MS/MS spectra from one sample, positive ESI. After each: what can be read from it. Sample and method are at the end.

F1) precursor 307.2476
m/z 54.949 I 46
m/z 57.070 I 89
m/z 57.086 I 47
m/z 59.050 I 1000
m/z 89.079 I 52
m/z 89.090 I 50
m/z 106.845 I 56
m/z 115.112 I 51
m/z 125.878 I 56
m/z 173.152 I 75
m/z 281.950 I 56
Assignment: Formula candidates: C16H35O5+ (score 0.42, explains 36%). Observed at 5.2 min.

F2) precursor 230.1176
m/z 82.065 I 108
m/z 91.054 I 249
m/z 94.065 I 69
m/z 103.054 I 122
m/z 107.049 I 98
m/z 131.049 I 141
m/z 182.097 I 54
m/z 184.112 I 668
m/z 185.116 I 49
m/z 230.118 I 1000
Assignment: [M+H]+ of C14H15NO2; best candidate, uncertain: 2-(2-methylpyrrol-1-yl)-3-phenylpropanoic acid, Cc1cccn1C(Cc1ccccc1)C(=O)O. Likely class: Phenylpropanoic acids. Observed at 5.0 min.
Assigned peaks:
m/z 230.118 C14H16NO2+ precursor
m/z 184.112 C13H14N+
m/z 182.097 C13H12N+
m/z 131.049 C9H7O+
m/z 107.049 C7H7O+
m/z 103.054 C8H7+
m/z 94.065 C6H8N+
m/z 91.054 C7H7+
m/z 82.065 C5H8N+
Possible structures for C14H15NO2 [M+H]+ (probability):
2-(2-methylpyrrol-1-yl)-3-phenylpropanoic acid, Cc1cccn1C(Cc1ccccc1)C(=O)O (54%)
Cc1ccn(C(Cc2ccccc2)C(=O)O)c1 (in silico) (3%)
something else (43%)

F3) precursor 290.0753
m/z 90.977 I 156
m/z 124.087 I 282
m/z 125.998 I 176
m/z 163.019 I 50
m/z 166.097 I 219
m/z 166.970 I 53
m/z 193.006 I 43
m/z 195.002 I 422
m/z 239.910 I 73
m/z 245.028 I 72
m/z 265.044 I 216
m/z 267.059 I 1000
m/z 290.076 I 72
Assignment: Not annotated. Observed at 11.8 min.

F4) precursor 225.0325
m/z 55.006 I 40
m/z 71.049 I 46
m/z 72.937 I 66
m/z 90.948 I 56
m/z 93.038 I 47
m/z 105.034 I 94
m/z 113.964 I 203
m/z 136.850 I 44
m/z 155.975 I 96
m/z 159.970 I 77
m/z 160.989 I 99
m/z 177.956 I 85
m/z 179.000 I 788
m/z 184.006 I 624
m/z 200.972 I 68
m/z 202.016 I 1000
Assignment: Likely iron adduct ion: FeC8H13N2O2+. Observed at 5.4 min.

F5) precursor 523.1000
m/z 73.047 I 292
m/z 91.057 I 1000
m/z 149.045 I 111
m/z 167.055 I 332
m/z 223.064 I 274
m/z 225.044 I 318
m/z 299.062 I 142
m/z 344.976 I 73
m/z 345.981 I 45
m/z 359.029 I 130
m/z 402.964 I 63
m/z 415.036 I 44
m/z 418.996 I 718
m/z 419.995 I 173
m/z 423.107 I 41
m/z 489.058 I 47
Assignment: Likely siloxane background ion. Observed at 8.2 min.

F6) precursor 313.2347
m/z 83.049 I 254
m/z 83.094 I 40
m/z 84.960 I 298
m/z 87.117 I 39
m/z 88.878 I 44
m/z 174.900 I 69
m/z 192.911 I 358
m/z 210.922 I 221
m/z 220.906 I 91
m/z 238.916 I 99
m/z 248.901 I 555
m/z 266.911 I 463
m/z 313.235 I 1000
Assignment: Unknown. Observed at 6.1 min.

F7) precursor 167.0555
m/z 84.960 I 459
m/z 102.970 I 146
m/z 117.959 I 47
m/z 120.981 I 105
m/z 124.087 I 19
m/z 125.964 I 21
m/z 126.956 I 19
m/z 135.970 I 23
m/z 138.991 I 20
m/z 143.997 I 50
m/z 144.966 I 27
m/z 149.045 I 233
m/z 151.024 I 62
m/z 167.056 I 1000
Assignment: Losses from the precursor: H2O to 149.045. Observed at 6.8 min.

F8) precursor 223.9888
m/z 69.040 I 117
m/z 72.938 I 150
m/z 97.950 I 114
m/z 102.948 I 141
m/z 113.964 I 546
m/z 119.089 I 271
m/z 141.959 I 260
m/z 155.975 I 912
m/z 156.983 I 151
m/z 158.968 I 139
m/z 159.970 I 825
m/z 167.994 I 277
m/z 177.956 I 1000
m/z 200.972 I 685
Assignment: Likely inorganic or metal-containing ion. Observed at 6.8 min.

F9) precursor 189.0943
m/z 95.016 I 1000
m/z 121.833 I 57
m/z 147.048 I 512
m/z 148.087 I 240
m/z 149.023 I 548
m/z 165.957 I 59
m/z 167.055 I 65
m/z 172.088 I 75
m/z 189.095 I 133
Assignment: Losses from the precursor: C3H6 to 147.048. Observed at 7.3 min.

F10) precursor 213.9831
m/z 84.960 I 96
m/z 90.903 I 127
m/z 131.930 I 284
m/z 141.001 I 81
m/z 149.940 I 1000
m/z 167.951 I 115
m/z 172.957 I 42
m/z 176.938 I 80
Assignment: Likely inorganic or metal-containing ion. Observed at 5.2 min.

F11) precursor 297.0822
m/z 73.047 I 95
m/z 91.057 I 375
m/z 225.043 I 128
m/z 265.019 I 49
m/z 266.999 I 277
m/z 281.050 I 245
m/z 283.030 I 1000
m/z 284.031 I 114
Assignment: Likely iron adduct ion: FeC10H25O4S+. Observed at 6.8 min.

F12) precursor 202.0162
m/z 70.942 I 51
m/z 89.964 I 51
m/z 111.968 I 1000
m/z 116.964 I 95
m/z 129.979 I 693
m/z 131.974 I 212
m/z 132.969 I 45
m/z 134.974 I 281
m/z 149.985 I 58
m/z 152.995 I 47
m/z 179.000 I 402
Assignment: Likely inorganic or metal-containing ion. Observed at 7.2 min.

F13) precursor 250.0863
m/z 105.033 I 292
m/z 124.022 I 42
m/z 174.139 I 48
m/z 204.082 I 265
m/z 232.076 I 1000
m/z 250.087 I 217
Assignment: [M+H]+ of C16H11NO2; best candidate, uncertain: 2-Cyano-3,3-diphenylacrylic acid, N#CC(C(=O)O)=C(c1ccccc1)c1ccccc1. Observed at 7.9 min.
Assigned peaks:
m/z 250.087 C16H12NO2+ precursor
m/z 232.076 C16H10NO+
m/z 105.033 C7H5O+
Possible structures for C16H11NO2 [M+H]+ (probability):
2-Cyano-3,3-diphenylacrylic acid, N#CC(C(=O)O)=C(c1ccccc1)c1ccccc1 (67%)
something else (33%)

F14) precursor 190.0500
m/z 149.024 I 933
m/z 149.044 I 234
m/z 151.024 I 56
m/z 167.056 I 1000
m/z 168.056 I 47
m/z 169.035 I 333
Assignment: Ion formula probably C10H8NO3+. Another ion of the same compound would help confirm this. Much of the strong signal is not assigned to this ion. Observed at 6.7 min.

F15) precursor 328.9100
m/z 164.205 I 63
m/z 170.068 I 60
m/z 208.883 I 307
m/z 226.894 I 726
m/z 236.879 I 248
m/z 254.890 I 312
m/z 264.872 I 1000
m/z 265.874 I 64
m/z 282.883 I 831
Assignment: Likely inorganic or metal-containing ion. Observed at 7.7 min.

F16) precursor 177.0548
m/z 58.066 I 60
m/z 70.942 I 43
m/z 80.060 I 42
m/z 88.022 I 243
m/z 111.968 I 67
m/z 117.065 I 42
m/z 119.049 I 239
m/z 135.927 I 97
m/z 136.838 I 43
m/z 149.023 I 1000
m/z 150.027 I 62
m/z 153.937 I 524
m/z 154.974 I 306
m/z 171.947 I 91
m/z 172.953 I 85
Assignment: C10H9O3+; most likely C10H8O3 as [M+H]+. No structure assigned. Observed at 7.0 min.
Assigned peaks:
m/z 149.023 C8H5O3+
m/z 119.049 C8H7O+
Possible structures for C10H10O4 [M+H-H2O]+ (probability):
Monoethyl phthalate, CCOC(=O)c1ccccc1C(=O)O (10%)
something else (90%)

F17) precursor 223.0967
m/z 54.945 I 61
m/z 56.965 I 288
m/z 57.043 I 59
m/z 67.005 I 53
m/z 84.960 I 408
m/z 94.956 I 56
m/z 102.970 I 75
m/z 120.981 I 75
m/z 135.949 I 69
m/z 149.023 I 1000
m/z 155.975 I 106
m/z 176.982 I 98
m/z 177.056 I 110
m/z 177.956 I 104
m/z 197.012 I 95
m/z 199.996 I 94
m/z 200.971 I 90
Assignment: [M+H]+ of C12H14O4; a weak lead is Diethyl phthalate, CCOC(=O)c1ccccc1C(=O)OCC or something close to it. Likely class: Benzene and substituted derivatives. Observed at 4.9 min.
Assigned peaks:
m/z 177.056 C10H9O3+
m/z 149.023 C8H5O3+
Possible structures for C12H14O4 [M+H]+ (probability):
Diethyl phthalate, CCOC(=O)c1ccccc1C(=O)OCC (33%)
Monobutyl phthalate, CCCCOC(=O)c1ccccc1C(=O)O (4%)
something else (63%)

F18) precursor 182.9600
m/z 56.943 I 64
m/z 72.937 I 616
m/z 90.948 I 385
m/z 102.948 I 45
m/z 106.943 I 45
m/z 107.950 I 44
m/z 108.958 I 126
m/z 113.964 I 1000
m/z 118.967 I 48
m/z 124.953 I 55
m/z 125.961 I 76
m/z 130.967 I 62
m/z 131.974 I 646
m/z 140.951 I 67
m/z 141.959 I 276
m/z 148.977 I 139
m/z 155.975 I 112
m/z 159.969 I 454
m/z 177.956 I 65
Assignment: Likely inorganic or metal-containing ion. Observed at 12.1 min.

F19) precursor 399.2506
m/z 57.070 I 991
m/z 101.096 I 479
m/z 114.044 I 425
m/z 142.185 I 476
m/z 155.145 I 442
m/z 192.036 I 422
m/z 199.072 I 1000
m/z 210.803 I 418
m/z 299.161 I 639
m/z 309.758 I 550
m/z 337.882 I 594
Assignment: [M+H]+ of C18H39O7P; best candidate, uncertain: Tri(butoxyethyl)phosphate, CCCCOCCOP(=O)(OCCOCCCC)OCCOCCCC. Observed at 7.0 min.

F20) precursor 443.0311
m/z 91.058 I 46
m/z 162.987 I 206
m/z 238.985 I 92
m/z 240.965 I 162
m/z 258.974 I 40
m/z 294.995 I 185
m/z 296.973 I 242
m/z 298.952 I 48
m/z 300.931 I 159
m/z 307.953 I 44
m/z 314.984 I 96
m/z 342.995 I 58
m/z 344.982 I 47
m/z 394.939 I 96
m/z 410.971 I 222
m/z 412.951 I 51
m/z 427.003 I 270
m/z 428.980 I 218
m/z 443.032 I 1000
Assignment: Likely inorganic or metal-containing ion. Observed at 6.8 min.

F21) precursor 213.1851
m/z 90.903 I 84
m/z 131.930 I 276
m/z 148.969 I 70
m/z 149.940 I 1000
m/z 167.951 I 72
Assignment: Likely inorganic or metal-containing ion. Observed at 5.2 min.

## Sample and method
Mass spectrometer: Q Exactive
Method: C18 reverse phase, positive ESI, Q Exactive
Run type: standard
Project: ONR Primary Bile acids
